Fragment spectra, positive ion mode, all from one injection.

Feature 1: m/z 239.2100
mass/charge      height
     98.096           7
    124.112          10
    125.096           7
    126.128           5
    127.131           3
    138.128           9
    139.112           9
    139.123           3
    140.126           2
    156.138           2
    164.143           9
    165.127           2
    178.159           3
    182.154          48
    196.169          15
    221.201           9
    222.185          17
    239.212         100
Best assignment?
C14H27N2O+; most likely C14H26N2O as [M+H]+. No structure assigned. Estimated probability 0.71. Observed at 35.6 min.
Assigned peaks: m/z 98.096 C6H12N+; m/z 124.112 C8H14N+; m/z 125.096 C8H13O+; m/z 126.128 C8H16N+; m/z 138.128 C9H16N+; m/z 139.112 C9H15O+; m/z 139.123 C8H15N2+; m/z 164.143 C11H18N+; m/z 178.159 C12H20N+; m/z 182.154 C11H20NO+; m/z 196.169 C12H22NO+; m/z 221.201 C14H25N2+; m/z 222.185 C14H24NO+; m/z 239.212 C14H27N2O+ precursor

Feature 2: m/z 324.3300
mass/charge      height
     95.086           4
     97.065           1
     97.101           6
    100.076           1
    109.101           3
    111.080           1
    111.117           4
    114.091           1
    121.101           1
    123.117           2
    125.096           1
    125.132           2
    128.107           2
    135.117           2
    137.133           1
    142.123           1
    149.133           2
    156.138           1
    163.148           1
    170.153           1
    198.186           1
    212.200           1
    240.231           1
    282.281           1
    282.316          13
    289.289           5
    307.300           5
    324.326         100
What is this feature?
Fragments with one fitting formula: 123.117 C9H15+, 121.101 C9H13+, 114.091 C6H12NO+, 111.117 C8H15+, 109.101 C8H13+, 100.076 C5H10NO+, 97.101 C7H13+, 95.086 C7H11+. No confident formula. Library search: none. Observed at 35.4 min.

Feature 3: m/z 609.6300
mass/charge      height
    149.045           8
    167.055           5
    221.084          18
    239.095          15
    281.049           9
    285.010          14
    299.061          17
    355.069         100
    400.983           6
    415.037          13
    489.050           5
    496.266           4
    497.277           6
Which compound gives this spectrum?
Reads as siloxane background ion. Estimated probability 0.95. Observed at 36.7 min.

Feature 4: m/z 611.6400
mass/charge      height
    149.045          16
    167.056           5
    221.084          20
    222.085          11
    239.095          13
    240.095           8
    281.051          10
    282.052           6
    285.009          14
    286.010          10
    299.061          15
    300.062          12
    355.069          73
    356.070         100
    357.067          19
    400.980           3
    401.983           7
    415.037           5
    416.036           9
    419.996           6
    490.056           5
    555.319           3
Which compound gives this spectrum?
Reads as siloxane background ion. Estimated probability 0.95. Observed at 36.9 min.

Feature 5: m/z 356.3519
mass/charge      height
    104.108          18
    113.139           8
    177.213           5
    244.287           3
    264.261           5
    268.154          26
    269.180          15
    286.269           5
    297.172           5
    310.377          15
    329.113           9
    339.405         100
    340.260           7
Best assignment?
Ion formula C22H46NO2+; adduct and structure open. Some main peaks are unassigned, so the spectrum may be mixed. Observed at 35.9 min.

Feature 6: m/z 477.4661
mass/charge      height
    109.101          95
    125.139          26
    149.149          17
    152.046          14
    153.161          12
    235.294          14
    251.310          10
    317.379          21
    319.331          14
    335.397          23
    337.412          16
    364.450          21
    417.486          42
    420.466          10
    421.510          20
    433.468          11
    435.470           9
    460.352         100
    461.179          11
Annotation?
Ion formula probably C32H61O2+. This scan alone may not settle the call. Some main peaks are unassigned, so the spectrum may be mixed. Observed at 36.2 min.

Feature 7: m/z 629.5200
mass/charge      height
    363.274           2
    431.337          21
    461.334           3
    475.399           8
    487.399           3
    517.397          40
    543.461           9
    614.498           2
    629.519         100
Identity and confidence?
Reads as inorganic or metal-containing ion. This scan alone may not settle the call. Estimated probability 0.78. Observed at 36.0 min.

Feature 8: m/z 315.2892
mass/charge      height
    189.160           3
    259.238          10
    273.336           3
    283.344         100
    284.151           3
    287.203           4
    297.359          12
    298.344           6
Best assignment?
Ion formula probably C19H39O3+. This scan alone may not settle the call. Some main peaks are unassigned, so the spectrum may be mixed. Observed at 36.1 min.

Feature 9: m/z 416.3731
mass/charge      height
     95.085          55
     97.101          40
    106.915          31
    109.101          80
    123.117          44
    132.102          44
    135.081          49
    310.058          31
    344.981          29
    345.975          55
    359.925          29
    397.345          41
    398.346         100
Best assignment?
Ion formula probably C24H50NO4+. Observed at 35.3 min.

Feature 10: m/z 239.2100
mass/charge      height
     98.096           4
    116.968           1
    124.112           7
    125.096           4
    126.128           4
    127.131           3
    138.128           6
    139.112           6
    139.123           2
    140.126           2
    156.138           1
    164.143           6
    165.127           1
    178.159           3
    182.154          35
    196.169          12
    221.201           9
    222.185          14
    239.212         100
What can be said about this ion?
C14H27N2O+; most likely C14H26N2O as [M+H]+. No structure assigned. Estimated probability 0.72. Observed at 36.7 min.
Assigned peaks: m/z 98.096 C6H12N+; m/z 124.112 C8H14N+; m/z 125.096 C8H13O+; m/z 126.128 C8H16N+; m/z 138.128 C9H16N+; m/z 139.112 C9H15O+; m/z 139.123 C8H15N2+; m/z 164.143 C11H18N+; m/z 178.159 C12H20N+; m/z 182.154 C11H20NO+; m/z 196.169 C12H22NO+; m/z 221.201 C14H25N2+; m/z 222.185 C14H24NO+; m/z 239.212 C14H27N2O+ precursor

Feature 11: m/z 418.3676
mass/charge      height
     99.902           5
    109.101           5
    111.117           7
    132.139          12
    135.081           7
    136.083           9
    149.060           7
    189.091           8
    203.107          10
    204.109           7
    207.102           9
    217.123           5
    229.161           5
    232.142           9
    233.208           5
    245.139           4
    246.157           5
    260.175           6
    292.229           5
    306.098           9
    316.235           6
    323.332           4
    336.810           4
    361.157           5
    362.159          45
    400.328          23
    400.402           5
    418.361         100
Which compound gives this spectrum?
Fragments with one fitting formula: 135.081 C9H11O+, 132.139 C7H18NO+, 111.117 C8H15+, 109.101 C8H13+. No confident formula. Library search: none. Observed at 36.4 min.

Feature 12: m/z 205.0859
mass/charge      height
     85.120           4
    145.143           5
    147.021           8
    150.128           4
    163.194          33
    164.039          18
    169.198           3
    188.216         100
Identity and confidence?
Ion formula C12H13O3+; adduct and structure open. This scan alone may not settle the call. Some main peaks are unassigned, so the spectrum may be mixed. Observed at 36.4 min.

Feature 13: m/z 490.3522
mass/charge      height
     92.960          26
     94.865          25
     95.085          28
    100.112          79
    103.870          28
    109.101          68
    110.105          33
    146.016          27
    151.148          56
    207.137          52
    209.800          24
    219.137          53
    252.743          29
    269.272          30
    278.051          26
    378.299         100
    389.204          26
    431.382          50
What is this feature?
Ion formula probably C29H48NO5+. Estimated probability 0.61. Observed at 35.3 min.
Assigned peaks: m/z 95.085 C7H11+; m/z 100.112 C6H14N+; m/z 109.101 C8H13+; m/z 151.148 C11H19+; m/z 207.137 C13H19O2+; m/z 219.137 C14H19O2+; m/z 378.299 C23H40NO3+

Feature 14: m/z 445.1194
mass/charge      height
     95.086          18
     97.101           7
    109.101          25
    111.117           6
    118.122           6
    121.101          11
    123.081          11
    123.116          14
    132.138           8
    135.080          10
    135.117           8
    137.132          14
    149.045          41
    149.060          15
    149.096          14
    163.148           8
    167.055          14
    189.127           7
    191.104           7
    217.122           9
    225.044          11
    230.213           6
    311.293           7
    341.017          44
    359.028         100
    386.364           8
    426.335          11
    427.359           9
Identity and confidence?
Fragments with one fitting formula: 163.148 C12H19+, 149.096 C10H13O+, 137.132 C10H17+, 135.117 C10H15+, 132.138 C7H18NO+, 123.116 C9H15+, 123.081 C8H11O+, 121.101 C9H13+, 118.122 C6H16NO+, 111.117 C8H15+, 109.101 C8H13+, 97.101 C7H13+, 95.086 C7H11+. No confident formula. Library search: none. Observed at 35.7 min.

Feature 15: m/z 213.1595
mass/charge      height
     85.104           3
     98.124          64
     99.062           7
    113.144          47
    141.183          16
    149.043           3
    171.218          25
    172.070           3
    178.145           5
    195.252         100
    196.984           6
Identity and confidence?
Ion formula C11H21N2O2+; adduct and structure open. This scan alone may not settle the call. Some main peaks are unassigned, so the spectrum may be mixed. Observed at 35.9 min.

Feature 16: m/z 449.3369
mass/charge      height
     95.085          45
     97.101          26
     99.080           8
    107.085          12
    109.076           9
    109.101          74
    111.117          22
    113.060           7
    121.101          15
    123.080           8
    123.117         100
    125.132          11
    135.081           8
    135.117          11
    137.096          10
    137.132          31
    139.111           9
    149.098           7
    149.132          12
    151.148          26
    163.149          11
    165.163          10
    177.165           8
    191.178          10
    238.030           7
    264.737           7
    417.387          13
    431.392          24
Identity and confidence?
Ranked ion formulas (unconfirmed): C26H45N2O4+ (87% of fragment height). Top candidate: [M+H]+ of C26H44N2O4. If C26H45N2O4+: fragments: 177.165 C13H21+, 165.163 C12H21+, 163.149 C12H19+, 151.148 C11H19+, 149.132 C11H17+, 139.111 C9H15O+, 137.132 C10H17+, 137.096 C9H13O+, 135.117 C10H15+, 135.081 C9H11O+, 125.132 C9H17+, 123.117 C9H15+, 123.080 C8H11O+, 121.101 C9H13+, 113.060 C6H9O2+, 111.117 C8H15+, 109.101 C8H13+, 109.076 C6H9N2+, 107.085 C8H11+, 99.080 C6H11O+, 97.101 C7H13+, 95.085 C7H11+. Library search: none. Observed at 35.8 min.

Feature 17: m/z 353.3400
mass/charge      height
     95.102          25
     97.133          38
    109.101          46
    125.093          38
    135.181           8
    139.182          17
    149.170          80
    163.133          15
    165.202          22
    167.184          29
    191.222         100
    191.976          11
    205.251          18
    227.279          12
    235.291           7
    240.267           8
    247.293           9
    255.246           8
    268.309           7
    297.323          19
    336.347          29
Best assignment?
Ion formula C23H45O2+; adduct and structure open. This scan alone may not settle the call. Some main peaks are unassigned, so the spectrum may be mixed. Observed at 35.4 min.

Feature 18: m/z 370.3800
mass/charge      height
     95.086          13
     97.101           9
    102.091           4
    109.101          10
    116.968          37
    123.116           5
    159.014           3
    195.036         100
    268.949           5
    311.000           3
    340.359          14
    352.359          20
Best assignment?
Fragments with one fitting formula: 123.116 C9H15+, 109.101 C8H13+, 97.101 C7H13+, 95.086 C7H11+. No confident formula. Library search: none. Observed at 36.7 min.

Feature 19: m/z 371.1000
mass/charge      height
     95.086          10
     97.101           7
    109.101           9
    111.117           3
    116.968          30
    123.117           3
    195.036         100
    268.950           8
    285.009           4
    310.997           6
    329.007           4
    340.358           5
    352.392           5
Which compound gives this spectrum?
Fragments with one fitting formula: 109.101 C8H13+, 97.101 C7H13+, 95.086 C7H11+. No confident formula. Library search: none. Observed at 36.1 min.

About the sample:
Sample origin: Homo sapiens
Mass spectrometer: LTQ Orbitrap Velos
Study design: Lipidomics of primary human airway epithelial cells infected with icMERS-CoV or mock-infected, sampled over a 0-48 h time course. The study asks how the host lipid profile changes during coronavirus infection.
Time: 48 h
Treatment: icMERS-CoV infection
Method: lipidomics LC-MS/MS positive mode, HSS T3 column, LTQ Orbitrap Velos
Material: primary human airway epithelial cells
Study: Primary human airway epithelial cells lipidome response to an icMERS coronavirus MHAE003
